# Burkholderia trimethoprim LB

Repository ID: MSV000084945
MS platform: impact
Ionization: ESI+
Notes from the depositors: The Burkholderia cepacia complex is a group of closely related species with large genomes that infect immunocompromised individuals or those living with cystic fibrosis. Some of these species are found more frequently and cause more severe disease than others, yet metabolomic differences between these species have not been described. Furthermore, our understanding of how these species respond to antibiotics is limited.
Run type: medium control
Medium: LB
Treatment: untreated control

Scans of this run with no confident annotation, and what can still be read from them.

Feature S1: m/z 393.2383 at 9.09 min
91.054	5	C7H7+
136.076	100	C8H10NO+
137.078	8
290.210	14
318.207	12	C19H28NO3+
-> Tentative composition C21H33N2O5+. Estimated probability 0.67.

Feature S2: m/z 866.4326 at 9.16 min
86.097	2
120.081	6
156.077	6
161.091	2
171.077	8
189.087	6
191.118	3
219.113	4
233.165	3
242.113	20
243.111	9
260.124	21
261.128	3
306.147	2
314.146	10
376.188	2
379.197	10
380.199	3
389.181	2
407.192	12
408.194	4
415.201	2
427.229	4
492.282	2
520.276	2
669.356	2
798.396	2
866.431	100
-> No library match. Formula: undetermined. By mass alone: 161.091 C6H13N2O3+, 86.097 C5H12N+.

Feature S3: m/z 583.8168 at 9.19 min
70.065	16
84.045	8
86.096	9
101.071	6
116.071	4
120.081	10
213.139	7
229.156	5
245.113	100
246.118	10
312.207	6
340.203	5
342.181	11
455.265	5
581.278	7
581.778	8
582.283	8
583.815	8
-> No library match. Formula: undetermined. By mass alone: 101.071 C4H9N2O+, 86.096 C5H12N+, 84.045 C4H6NO+, 70.065 C4H8N+.

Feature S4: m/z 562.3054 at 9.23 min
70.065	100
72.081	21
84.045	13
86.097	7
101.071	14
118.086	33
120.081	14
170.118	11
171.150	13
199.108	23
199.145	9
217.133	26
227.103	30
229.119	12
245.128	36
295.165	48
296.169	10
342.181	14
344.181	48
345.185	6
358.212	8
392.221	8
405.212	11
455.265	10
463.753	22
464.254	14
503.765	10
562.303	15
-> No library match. Formula: undetermined. By mass alone: 171.150 C9H19N2O+, 118.086 C5H12NO2+, 101.071 C4H9N2O+, 86.097 C5H12N+, 84.045 C4H6NO+, 72.081 C4H10N+, 70.065 C4H8N+.

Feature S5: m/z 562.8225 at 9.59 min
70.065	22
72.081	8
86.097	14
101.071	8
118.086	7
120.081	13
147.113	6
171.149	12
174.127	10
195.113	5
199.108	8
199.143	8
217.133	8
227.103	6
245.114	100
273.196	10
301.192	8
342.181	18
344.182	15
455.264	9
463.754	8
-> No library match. Formula: undetermined. By mass alone: 147.113 C6H15N2O2+, 118.086 C5H12NO2+, 101.071 C4H9N2O+, 86.097 C5H12N+, 72.081 C4H10N+, 70.065 C4H8N+.

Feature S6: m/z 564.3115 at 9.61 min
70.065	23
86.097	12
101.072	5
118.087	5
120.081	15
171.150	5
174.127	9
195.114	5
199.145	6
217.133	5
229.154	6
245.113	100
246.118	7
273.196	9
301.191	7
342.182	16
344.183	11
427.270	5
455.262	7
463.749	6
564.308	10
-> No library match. Formula: undetermined. By mass alone: 101.072 C4H9N2O+, 86.097 C5H12N+, 70.065 C4H8N+.

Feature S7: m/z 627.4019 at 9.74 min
119.086	3
120.081	45
121.084	4
123.045	3
127.112	5	C8H15O+
136.076	62	C8H10NO+
137.079	5
155.142	3
165.055	36	C9H9O3+
166.057	3
166.086	86	C9H12NO2+
167.090	8
182.081	100	C9H12NO3+
183.085	10
290.211	3
292.191	64	C17H26NO3+
293.194	12
335.219	3
336.217	84	C19H30NO4+
337.220	15
-> Tentative composition C36H55N2O7+. Estimated probability 0.54.

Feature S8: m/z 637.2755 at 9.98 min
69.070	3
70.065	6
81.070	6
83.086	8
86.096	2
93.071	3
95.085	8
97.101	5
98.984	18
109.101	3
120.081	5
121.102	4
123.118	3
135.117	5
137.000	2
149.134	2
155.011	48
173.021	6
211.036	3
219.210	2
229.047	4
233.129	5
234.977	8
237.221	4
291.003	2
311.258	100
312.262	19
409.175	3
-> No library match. Formula: undetermined. By mass alone: 135.117 C10H15+, 95.085 C7H11+, 83.086 C6H11+, 81.070 C6H9+, 70.065 C4H8N+.

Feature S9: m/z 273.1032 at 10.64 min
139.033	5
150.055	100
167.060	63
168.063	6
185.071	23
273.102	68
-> Tentative composition C18H13N2O+. A better scan would help confirm this.

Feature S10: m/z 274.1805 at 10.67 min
139.033	3
150.055	100	C8H8NO2+
151.059	9
167.060	12
185.072	4
190.087	3
274.180	19	precursor
-> Ion C17H24NO2+, likely [M+H]+ of C17H23NO2; structure open. Estimated probability 0.87.
Possible structures for C17H23NO2 [M+H]+ (probability): 7-Hydroxylbenzastatin J, CC(C)=CCCC(C)=CCc1cc(C(=O)O)ccc1N 35% | something else 65%

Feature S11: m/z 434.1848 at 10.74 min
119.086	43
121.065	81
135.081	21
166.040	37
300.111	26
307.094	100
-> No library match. Formula: undetermined. By mass alone: 135.081 C9H11O+, 119.086 C9H11+.

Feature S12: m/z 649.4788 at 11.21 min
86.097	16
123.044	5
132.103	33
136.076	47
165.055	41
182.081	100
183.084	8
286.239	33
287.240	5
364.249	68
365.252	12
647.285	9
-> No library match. Ranked ion formulas (unconfirmed): C37H65N2O7+ (score 0.31, explains 87%). By mass alone: 132.103 C6H14NO2+, 86.097 C5H12N+.

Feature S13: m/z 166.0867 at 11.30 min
91.054	6	C7H7+ benzyl/tropylium
103.054	37	C8H7+
120.081	100
121.085	10
166.088	6
-> [M+H]+ of C9H11NO2, probably Phenylalanine, NC(Cc1ccccc1)C(=O)O. Likely class: Carboxylic acids and derivatives. Estimated probability 0.74.
Possible structures for C9H11NO2 [M+H]+ (probability): Phenylalanine, NC(Cc1ccccc1)C(=O)O 74% | something else 26%

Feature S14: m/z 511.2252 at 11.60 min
83.049	8	C5H7O+
91.054	30	C7H7+
101.061	3
119.086	100	C9H11+
120.090	10
175.015	5	C6H8O4P+
215.047	23	C9H12O4P+
393.147	10
433.177	3
511.224	43	precursor
-> Tentative composition C29H36O6P+. Estimated probability 0.78.
Possible structures for C29H35O6P [M+H]+ (probability): CC(C)(c1ccccc1)c1ccc(OP2(=O)OCC(CO)(CO)CO2)c(C(C)(C)c2ccccc2)c1 (in silico) 10% | something else 90%

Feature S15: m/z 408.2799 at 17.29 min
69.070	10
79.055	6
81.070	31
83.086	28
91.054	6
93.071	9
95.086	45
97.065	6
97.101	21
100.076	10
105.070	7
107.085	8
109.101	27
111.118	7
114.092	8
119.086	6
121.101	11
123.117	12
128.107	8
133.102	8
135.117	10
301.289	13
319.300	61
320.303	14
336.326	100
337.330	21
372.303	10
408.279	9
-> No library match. Formula: undetermined. Neutral losses: HCl to 372.303. By mass alone: 135.117 C10H15+, 133.102 C10H13+, 123.117 C9H15+, 121.101 C9H13+, 119.086 C9H11+, 111.118 C8H15+, 109.101 C8H13+, 107.085 C8H11+, 105.070 C8H9+, 100.076 C5H10NO+, 97.101 C7H13+, 97.065 C6H9O+, 95.086 C7H11+, 93.071 C7H9+, 91.054 C7H7+, 83.086 C6H11+, 81.070 C6H9+, 79.055 C6H7+, 69.070 C5H9+.
